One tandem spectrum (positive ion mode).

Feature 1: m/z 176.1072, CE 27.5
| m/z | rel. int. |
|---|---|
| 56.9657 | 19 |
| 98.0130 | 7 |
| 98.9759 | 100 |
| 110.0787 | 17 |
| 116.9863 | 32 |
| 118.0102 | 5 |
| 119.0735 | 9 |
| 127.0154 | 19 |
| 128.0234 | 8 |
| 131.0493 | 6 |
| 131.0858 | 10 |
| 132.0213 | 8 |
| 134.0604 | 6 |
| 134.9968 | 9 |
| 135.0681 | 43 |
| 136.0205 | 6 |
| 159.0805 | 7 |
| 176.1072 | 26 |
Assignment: Ion formula probably C11H14NO+. Some main peaks are unassigned, so the spectrum may be mixed.

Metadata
Species named by the depositors: Solanum nigrum
MS platform: Q Exactive
Dataset: Reference metabolome of Solanum nigrum, several tissues, redundant spectra removed
